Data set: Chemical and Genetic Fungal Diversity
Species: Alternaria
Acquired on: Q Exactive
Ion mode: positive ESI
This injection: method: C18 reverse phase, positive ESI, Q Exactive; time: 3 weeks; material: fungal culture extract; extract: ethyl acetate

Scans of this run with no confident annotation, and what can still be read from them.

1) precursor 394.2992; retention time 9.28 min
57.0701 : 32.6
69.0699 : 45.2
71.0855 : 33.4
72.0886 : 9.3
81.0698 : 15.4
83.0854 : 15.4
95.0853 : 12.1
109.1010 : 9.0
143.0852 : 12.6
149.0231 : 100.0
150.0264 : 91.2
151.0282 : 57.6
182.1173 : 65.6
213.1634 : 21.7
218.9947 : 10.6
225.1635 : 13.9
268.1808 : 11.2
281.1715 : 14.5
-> Fragments with one fitting formula: 143.0852 C11H11+, 109.1010 C8H13+, 95.0853 C7H11+, 83.0854 C6H11+, 81.0698 C6H9+, 71.0855 C5H11+, 69.0699 C5H9+, 57.0701 C4H9+. No confident formula. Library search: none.

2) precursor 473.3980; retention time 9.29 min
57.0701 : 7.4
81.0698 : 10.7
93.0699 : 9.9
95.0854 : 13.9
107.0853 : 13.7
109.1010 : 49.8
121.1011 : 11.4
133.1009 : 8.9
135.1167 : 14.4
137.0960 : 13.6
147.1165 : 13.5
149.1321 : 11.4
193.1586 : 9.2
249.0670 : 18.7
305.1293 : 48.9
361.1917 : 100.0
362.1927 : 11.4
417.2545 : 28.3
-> Ion C31H53O3+, likely [M+H]+ of C31H52O3; structure open. Much of the strong signal is not assigned to this ion.

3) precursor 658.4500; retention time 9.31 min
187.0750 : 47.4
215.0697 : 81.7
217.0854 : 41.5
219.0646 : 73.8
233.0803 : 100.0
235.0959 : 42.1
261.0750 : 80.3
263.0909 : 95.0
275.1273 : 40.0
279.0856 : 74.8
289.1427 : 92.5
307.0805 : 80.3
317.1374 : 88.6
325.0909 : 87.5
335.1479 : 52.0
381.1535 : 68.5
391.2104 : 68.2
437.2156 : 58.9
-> Ion formula probably C35H64NO10+.
Fragment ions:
  335.1479: C18H23O6+
  325.0909: C15H17O8+
  317.1374: C18H21O5+
  307.0805: C15H15O7+
  289.1427: C17H21O4+
  279.0856: C14H15O6+
  275.1273: C16H19O4+
  263.0909: C14H15O5+
  261.0750: C14H13O5+
  235.0959: C13H15O4+
  233.0803: C13H13O4+
  219.0646: C12H11O4+
  217.0854: C13H13O3+
  215.0697: C13H11O3+
  187.0750: C12H11O2+

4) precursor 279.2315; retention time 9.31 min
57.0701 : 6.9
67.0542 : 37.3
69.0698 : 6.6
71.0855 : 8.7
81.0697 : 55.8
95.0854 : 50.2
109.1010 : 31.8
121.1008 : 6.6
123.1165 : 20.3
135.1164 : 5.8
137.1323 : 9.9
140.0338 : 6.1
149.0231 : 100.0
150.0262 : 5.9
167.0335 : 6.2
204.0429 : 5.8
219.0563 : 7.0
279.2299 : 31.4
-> Composition C18H31O2+; not identified further.
Fragment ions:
  279.2299: C18H31O2+ (precursor)
  137.1323: C10H17+
  135.1164: C10H15+
  123.1165: C9H15+
  121.1008: C9H13+
  109.1010: C8H13+
  95.0854: C7H11+
  81.0697: C6H9+
  71.0855: C5H11+
  69.0698: C5H9+
  67.0542: C5H7+
  57.0701: C4H9+

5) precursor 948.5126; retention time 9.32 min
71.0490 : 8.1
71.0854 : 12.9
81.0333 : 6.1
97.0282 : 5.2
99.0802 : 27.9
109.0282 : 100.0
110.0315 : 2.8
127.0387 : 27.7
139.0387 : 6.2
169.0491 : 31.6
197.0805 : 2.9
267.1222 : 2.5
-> Ion formula probably C46H78NO19+.
Fragment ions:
  169.0491: C8H9O4+
  139.0387: C7H7O3+
  127.0387: C6H7O3+
  109.0282: C6H5O2+
  99.0802: C6H11O+
  97.0282: C5H5O2+
  81.0333: C5H5O+
  71.0854: C5H11+
  71.0490: C4H7O+

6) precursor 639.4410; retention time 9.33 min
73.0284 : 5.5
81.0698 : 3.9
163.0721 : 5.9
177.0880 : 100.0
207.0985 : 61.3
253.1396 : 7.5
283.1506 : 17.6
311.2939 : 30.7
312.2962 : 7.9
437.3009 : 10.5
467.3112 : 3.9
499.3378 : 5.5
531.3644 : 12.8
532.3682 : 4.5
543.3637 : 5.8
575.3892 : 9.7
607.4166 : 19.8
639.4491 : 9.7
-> Mass differences fit CH4O to 607.4166. Fragments with one fitting formula: 73.0284 C3H5O2+. No confident formula. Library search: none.

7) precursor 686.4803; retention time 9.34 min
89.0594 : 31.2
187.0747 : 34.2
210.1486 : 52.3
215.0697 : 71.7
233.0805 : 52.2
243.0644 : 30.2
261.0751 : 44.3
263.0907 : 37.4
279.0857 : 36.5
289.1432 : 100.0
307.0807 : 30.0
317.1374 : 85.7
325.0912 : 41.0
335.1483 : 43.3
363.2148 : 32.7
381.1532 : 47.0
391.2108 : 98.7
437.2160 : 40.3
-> Fragments with one fitting formula: 89.0594 C4H9O2+. Possible markers: 89.0594 (polyethylene glycol unit). Candidate ion formulas, none certain: C37H68NO10+ 0.10. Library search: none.

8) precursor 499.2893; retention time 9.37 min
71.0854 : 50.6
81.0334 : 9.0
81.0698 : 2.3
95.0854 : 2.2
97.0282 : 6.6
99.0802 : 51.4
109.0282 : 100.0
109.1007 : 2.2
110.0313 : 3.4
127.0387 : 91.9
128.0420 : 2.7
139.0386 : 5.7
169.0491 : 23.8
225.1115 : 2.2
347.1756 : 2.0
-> Ion formula probably C26H43O9+.
Possible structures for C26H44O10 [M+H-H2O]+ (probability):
  CCC(C)CC(=O)OC1C(O)OC(COC(C)=O)C(OC(=O)CC(C)CC)C1OC(=O)CC(C)CC 0.20
  CCCCCC(=O)OC1C(O)OC(COC(C)=O)C(OC(=O)CCCCC)C1OC(=O)CCCCC 0.10
  something else 0.70
Fragment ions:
  169.0491: C8H9O4+
  139.0386: C7H7O3+
  127.0387: C6H7O3+
  109.0282: C6H5O2+
  99.0802: C6H11O+
  97.0282: C5H5O2+
  81.0334: C5H5O+
  71.0854: C5H11+

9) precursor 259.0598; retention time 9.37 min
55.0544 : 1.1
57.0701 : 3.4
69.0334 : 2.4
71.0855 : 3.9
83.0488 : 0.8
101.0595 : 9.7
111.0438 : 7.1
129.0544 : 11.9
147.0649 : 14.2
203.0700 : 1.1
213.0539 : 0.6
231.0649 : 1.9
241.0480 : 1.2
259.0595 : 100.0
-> Ion formula probably C14H11O5+.

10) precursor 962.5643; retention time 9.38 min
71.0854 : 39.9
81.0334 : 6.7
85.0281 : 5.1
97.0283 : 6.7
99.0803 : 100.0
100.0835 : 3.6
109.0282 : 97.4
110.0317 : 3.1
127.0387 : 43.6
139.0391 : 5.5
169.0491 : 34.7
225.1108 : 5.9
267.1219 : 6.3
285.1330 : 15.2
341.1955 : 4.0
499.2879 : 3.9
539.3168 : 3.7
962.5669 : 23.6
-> Fragments with one fitting formula: 169.0491 C8H9O4+, 139.0391 C7H7O3+, 127.0387 C6H7O3+, 109.0282 C6H5O2+, 99.0803 C6H11O+, 97.0283 C5H5O2+, 85.0281 C4H5O2+, 81.0334 C5H5O+, 71.0854 C5H11+. No confident formula. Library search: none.

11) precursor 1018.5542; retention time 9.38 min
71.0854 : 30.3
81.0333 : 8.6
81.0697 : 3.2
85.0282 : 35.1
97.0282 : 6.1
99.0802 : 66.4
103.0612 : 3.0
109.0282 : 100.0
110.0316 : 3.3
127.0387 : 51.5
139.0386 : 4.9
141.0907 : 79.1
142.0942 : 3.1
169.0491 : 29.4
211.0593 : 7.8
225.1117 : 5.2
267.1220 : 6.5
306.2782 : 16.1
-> Ion C50H84NO20+, likely [M+NH4]+ of C50H80O20; structure open.
Fragment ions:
  306.2782: C20H36NO+
  267.1220: C14H19O5+
  225.1117: C12H17O4+
  211.0593: C10H11O5+
  169.0491: C8H9O4+
  141.0907: C8H13O2+
  139.0386: C7H7O3+
  127.0387: C6H7O3+
  109.0282: C6H5O2+
  99.0802: C6H11O+
  97.0282: C5H5O2+
  85.0282: C4H5O2+
  81.0333: C5H5O+
  71.0854: C5H11+

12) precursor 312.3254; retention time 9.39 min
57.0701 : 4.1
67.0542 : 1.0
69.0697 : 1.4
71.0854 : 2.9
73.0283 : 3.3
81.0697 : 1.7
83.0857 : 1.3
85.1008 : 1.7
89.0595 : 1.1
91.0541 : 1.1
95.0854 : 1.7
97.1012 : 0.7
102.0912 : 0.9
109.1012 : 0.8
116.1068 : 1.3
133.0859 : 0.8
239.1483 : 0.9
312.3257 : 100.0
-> Ion C20H42NO+, likely [M+H]+ of C20H41NO; structure open.
Fragment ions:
  312.3257: C20H42NO+ (precursor)
  116.1068: C6H14NO+
  109.1012: C8H13+
  102.0912: C5H12NO+
  97.1012: C7H13+
  95.0854: C7H11+
  85.1008: C6H13+
  83.0857: C6H11+
  81.0697: C6H9+
  71.0854: C5H11+
  69.0697: C5H9+
  67.0542: C5H7+
  57.0701: C4H9+

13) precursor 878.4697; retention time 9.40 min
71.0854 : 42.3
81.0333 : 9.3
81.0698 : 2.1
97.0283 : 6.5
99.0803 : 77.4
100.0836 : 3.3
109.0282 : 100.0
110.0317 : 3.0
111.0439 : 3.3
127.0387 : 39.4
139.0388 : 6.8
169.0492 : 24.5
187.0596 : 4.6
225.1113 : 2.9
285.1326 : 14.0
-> Ion C42H72NO18+, likely [M+NH4]+ of C42H68O18; structure open.
Fragment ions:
  285.1326: C14H21O6+
  187.0596: C8H11O5+
  169.0492: C8H9O4+
  139.0388: C7H7O3+
  127.0387: C6H7O3+
  109.0282: C6H5O2+
  99.0803: C6H11O+
  97.0283: C5H5O2+
  81.0333: C5H5O+
  71.0854: C5H11+

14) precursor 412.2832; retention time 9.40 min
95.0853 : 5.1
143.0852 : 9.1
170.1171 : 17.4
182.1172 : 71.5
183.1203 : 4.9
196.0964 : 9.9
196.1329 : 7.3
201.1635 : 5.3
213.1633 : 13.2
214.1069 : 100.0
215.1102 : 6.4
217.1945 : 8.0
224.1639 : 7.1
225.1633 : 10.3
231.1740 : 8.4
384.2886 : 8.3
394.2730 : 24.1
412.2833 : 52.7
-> Composition C26H38NO3+; not identified further.
Fragment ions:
  412.2833: C26H38NO3+ (precursor)
  394.2730: C26H36NO2+ (H2O lost)
  384.2886: C25H38NO2+ (CO lost)
  231.1740: C16H23O+
  225.1633: C17H21+
  224.1639: C13H22NO2+
  217.1945: C16H25+
  213.1633: C16H21+
  201.1635: C15H21+
  196.1329: C11H18NO2+
  196.0964: C10H14NO3+
  182.1172: C10H16NO2+
  170.1171: C9H16NO2+
  143.0852: C11H11+
  95.0853: C7H11+

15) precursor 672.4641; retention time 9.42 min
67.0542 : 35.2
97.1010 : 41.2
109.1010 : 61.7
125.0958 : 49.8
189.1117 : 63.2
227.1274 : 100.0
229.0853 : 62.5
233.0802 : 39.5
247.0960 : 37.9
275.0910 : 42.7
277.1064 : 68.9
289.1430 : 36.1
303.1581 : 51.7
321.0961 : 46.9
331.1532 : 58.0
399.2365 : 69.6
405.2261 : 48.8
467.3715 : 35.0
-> Fragments with one fitting formula: 125.0958 C8H13O+, 109.1010 C8H13+, 97.1010 C7H13+, 67.0542 C5H7+. No confident formula. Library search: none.
